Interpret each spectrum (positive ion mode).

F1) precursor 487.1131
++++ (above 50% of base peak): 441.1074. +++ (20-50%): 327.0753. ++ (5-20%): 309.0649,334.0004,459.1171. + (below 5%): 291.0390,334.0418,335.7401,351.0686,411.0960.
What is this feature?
Likely metal adduct ion. Eluted at 3.7 min.

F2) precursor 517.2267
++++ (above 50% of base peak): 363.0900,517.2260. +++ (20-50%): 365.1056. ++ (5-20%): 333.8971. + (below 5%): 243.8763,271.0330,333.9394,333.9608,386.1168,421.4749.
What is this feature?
Ion formula probably C22H38NaO12+. A better scan would help confirm this. Eluted at 4.2 min.

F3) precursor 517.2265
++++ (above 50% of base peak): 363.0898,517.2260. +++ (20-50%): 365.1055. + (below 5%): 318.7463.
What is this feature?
Fragment formulas: 365.1055 C12H22NaO11+, 363.0898 C12H20NaO11+. Ion formula probably C22H38NaO12+. Eluted at 3.9 min.

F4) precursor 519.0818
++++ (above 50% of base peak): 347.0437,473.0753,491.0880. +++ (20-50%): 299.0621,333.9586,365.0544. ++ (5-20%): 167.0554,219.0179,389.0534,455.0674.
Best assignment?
Losses from the precursor: CO to 491.0880, CH2O2 to 473.0753, CH2O2 + H2O to 455.0674. Eluted at 4.4 min.

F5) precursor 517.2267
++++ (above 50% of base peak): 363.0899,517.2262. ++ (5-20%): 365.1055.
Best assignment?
Ion formula probably C22H38NaO12+. Eluted at 3.9 min.

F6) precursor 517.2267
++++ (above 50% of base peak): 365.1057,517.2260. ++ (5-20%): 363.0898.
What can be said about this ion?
Ion formula probably C22H38NaO12+. Eluted at 4.2 min.

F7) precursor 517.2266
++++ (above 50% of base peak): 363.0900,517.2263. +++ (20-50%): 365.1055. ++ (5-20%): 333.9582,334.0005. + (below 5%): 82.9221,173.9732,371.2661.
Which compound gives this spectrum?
Ion formula probably C22H38NaO12+. A better scan would help confirm this. Eluted at 4.2 min.

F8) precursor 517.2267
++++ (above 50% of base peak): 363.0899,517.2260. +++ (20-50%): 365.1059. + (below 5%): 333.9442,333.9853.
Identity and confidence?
Ion formula probably C22H38NaO12+. A better scan would help confirm this. Eluted at 4.2 min.

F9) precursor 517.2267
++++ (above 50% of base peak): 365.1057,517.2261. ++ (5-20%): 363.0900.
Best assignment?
Main product ions: 365.1057 C12H22NaO11+, 363.0900 C12H20NaO11+. Ion formula probably C22H38NaO12+. Eluted at 4.2 min.

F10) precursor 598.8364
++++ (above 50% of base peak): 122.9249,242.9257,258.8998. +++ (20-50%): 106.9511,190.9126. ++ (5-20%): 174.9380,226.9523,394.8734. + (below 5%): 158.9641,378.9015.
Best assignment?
Likely inorganic or metal-containing ion. Eluted at 1.8 min.

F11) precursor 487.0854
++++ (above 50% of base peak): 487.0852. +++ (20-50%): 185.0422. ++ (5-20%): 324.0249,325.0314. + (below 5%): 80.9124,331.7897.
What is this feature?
Tentatively Hyperoside, O=c1c(OC2OC(CO)C(O)C(O)C2O)c(-c2ccc(O)c(O)c2)oc2cc(O)cc(O)c12 or a related isomer (C21H20O12, [M+Na]+). Eluted at 4.5 min.
Chance of each structure for C21H20O12 [M+Na]+: Hyperoside, O=c1c(OC2OC(CO)C(O)C(O)C2O)c(-c2ccc(O)c(O)c2)oc2cc(O)cc(O)c12 65%; Isoquercitroside, O=c1c(OC2OC(C(O)CO)C(O)C2O)c(-c2ccc(O)c(O)c2)oc2cc(O)cc(O)c12 8%; other 27%

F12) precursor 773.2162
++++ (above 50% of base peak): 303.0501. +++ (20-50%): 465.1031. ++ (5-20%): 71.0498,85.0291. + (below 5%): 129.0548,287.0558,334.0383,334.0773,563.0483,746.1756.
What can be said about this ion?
Assigned ions: 465.1031 C21H21O12+, 303.0501 C15H11O7+, 85.0291 C4H5O2+. Ion C33H41O21+, likely [M+H]+ of C33H40O21; structure open. Eluted at 1.9 min.
Chance of each structure for C33H40O21 [M+H]+: CC1OC(OC2C(Oc3c(-c4ccc(O)c(O)c4)oc4cc(OC5OC(CO)C(O)C(O)C5O)cc(O)c4c3=O)OC(CO)C(O)C2O)C(O)C(O)C1O 8%; CC1OC(OCC2OC(Oc3c(-c4ccc(O)cc4)oc4cc(O)c(OC5OC(CO)C(O)C(O)C5O)c(O)c4c3=O)C(O)C(O)C2O)C(O)C(O)C1O 4%; CC1OC(OCC2OC(Oc3cc(O)c4c(=O)c(OC5OC(CO)C(O)C(O)C5O)c(-c5ccc(O)c(O)c5)oc4c3)C(O)C(O)C2O)C(O)C(O)C1O 3%; other 85%

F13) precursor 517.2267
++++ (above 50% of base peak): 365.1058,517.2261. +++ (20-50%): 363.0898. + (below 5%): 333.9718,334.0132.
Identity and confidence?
Ion formula probably C22H38NaO12+. Eluted at 4.1 min.

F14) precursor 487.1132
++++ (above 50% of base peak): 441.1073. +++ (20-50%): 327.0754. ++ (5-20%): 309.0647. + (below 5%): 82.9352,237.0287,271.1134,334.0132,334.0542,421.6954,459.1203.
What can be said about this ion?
Likely metal adduct ion. Eluted at 3.7 min.

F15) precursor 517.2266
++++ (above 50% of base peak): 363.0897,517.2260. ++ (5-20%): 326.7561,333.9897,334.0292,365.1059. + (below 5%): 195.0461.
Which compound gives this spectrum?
Ion formula probably C22H38NaO12+. Eluted at 3.9 min.

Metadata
Source: Oenothera biennis
Acquired on: Orbitrap Fusion
Material: flower
Setting: botanical garden, adult live plants
Study: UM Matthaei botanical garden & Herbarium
